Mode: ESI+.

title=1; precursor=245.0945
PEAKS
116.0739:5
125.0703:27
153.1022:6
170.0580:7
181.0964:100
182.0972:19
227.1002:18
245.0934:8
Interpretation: Tentatively Cyclo(L-Pro-OMet), C[S+]([O-])CCC1NC(=O)C2CCCN2C1=O or a related isomer (C10H16N2O3S, [M+H]+). Class: Carboxylic acids and derivatives. Estimated probability 0.62. Retention 82 s.
Chance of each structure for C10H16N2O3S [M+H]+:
  0.62 Cyclo(L-Pro-OMet), C[S+]([O-])CCC1NC(=O)C2CCCN2C1=O
  0.38 not listed
Peak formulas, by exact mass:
  125.0703 = C6H9N2O+
  153.1022 = C8H13N2O+ loss of C2H4O2S
  181.0964 = C9H13N2O2+ loss of CH4OS
  245.0934 = C10H17N2O3S+ (precursor)

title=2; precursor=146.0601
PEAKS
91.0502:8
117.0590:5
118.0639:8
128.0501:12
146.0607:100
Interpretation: Ion formula probably C9H8NO+. Estimated probability 0.84. Retention 176 s.
Peak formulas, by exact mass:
  118.0639 = C8H8N+ loss of CO
  128.0501 = C9H6N+ loss of H2O
  146.0607 = C9H8NO+ (precursor)

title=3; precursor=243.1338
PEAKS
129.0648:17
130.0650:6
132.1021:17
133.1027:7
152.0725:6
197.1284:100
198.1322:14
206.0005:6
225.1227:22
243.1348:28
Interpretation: Tentatively Pyroglutamylleucine, CC(C)CC(NC(=O)C1CCC(=O)N1)C(=O)O or a related isomer (C11H18N2O4, [M+H]+). Class: Carboxylic acids and derivatives. Estimated probability 0.51. Retention 205 s.
Chance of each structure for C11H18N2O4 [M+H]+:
  0.43 Pyroglutamylleucine, CC(C)CC(NC(=O)C1CCC(=O)N1)C(=O)O
  0.09 PyroglutamylIsoleucine, CCC(C)C(NC(=O)C1CCC(=O)N1)C(=O)O
  0.48 not listed
Peak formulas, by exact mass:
  129.0648 = C5H9N2O2+
  130.0650 = C9H8N+
  132.1021 = C6H14NO2+
  197.1284 = C10H17N2O2+ loss of CH2O2
  225.1227 = C11H17N2O3+ loss of H2O
  243.1348 = C11H19N2O4+ (precursor)

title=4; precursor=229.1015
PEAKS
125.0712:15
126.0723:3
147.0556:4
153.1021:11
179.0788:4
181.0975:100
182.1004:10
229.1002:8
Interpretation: Tentatively cyclo(methionylpropyl), CSCCC1NC(=O)C2CCCN2C1=O or a related isomer (C10H16N2O2S, [M+H]+). Estimated probability 0.59. Retention 205 s.
Chance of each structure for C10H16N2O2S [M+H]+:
  0.59 cyclo(methionylpropyl), CSCCC1NC(=O)C2CCCN2C1=O
  0.41 not listed
Peak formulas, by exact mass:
  125.0712 = C6H9N2O+
  153.1021 = C8H13N2O+ loss of C2H4OS
  181.0975 = C9H13N2O2+ loss of CH4S
  229.1002 = C10H17N2O2S+ (precursor)

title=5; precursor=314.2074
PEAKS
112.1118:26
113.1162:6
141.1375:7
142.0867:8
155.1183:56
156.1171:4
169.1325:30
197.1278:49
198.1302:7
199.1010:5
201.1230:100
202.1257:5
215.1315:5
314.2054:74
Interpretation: C15H28N3O4+; most likely C15H27N3O4 as [M+H]+. No structure assigned. Class: Carboxylic acids and derivatives. Estimated probability 0.70. Retention 209 s.
Peak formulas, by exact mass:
  112.1118 = C7H14N+
  141.1375 = C8H17N2+
  142.0867 = C7H12NO2+
  155.1183 = C8H15N2O+
  169.1325 = C9H17N2O+
  197.1278 = C10H17N2O2+
  201.1230 = C9H17N2O3+
  314.2054 = C15H28N3O4+ (precursor)

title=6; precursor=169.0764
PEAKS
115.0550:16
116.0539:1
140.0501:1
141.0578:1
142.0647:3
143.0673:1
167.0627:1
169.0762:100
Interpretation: Tentatively Norharman, c1ccc2c(c1)[nH]c1cnccc12 (C11H8N2, [M+H]+). Class: Indoles and derivatives. Estimated probability 0.63. Retention 214 s.
Chance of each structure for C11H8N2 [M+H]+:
  0.63 Norharman, c1ccc2c(c1)[nH]c1cnccc12
  0.04 Carboline, c1ccc2c(c1)[nH]c1ncccc12
  0.33 not listed
Peak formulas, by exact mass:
  115.0550 = C9H7+ loss of C2H2N2
  140.0501 = C10H6N+ loss of CH3N
  142.0647 = C10H8N+ loss of HCN
  169.0762 = C11H9N2+ (precursor)

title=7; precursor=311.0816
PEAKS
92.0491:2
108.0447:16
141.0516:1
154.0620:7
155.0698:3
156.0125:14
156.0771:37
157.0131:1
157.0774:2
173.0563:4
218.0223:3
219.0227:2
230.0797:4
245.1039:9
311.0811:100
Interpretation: [M+H]+ of C12H14N4O4S, probably Sulfadimethoxine, COc1cc(NS(=O)(=O)c2ccc(N)cc2)nc(OC)n1. Class: Benzene and substituted derivatives. Estimated probability 0.78. Retention 288 s.
Chance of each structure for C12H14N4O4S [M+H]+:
  0.78 Sulfadimethoxine, COc1cc(NS(=O)(=O)c2ccc(N)cc2)nc(OC)n1
  0.09 sulphamoprine, COc1cc(OC)nc(NS(=O)(=O)c2ccc(N)cc2)n1
  0.05 Sulfadoxine, COc1ncnc(NS(=O)(=O)c2ccc(N)cc2)c1OC
  0.08 not listed
Peak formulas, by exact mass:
  92.0491 = C6H6N+ from *c1ccc(N)cc1
  108.0447 = C6H6NO+
  154.0620 = C6H8N3O2+ from *Nc1cc(OC)nc(OC)n1
  155.0698 = C8H11O3+
  156.0125 = C6H6NO2S+ from *S(=O)(=O)c1ccc(N)cc1
  156.0771 = C6H10N3O2+ from *Nc1cc(OC)nc(OC)n1
  157.0774 = C10H9N2+
  173.0563 = C6H9N2O4+
  218.0223 = C6H8N3O4S+ from *S(=O)(=O)Nc1cc(OC)nc(OC)n1
  219.0227 = C10H7N2O2S+ loss of C2H8N2O2
  245.1039 = C12H13N4O2+ loss of H2O2S
  311.0811 = C12H15N4O4S+ (precursor)

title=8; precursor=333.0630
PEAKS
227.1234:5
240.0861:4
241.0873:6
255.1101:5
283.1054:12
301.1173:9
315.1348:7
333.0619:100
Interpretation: Ion formula C12H14N4NaO4S+; adduct and structure open. This ion alone may not settle the call. Retention 288 s.

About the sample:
Organisms in the study include: Pseudomonas, Stenotrophomonas, Achromobacter
MS platform: maXis
Run details: material: bacterial culture; health: cystic fibrosis lung isolate
Data set: MicrobialIsolates CFlungs
Accession: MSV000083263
